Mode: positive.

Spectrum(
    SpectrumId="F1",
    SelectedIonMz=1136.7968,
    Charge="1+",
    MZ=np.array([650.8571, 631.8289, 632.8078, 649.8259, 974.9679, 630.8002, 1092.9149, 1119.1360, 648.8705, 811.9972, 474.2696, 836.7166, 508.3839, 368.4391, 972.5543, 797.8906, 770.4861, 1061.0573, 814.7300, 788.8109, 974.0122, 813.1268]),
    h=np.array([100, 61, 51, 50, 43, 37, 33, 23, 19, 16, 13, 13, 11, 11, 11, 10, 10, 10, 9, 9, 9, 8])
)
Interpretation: Ion formula probably C60H114NO18+. This ion alone may not settle the call. RT = 62.2 min

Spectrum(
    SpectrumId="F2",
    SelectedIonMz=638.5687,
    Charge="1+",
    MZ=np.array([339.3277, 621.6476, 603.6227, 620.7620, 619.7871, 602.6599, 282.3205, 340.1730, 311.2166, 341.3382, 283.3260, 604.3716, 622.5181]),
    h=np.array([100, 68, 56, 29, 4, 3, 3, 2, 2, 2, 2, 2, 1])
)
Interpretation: Likely inorganic or metal-containing ion. RT = 62.3 min

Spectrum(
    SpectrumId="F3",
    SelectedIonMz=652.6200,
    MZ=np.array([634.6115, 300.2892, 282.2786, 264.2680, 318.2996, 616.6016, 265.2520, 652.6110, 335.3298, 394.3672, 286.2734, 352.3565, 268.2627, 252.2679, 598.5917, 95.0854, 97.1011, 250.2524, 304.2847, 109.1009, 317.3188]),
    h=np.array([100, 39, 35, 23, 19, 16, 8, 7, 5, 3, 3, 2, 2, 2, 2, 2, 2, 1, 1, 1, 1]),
    assignment=["C41H80NO3+ loss of H2O", "C18H38NO2+", "C18H36NO+", "C18H34N+", "C18H40NO3+", "C41H78NO2+ loss of 2 H2O", "C18H33O+", "", "C23H43O+", "", "", "", "", "", "", "", "", "", "", "", ""]
)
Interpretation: A weak lead: Cer 41:1;O3, C41H81NO4, [M+H]+. RT = 62.3 min

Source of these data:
Organism: Homo sapiens
MS platform: LTQ Orbitrap Velos
Time: 12 h
Method: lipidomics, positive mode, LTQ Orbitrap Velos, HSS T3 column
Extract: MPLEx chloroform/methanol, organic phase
Material: primary human airway epithelial cells
Treatment: mock infection
Dataset: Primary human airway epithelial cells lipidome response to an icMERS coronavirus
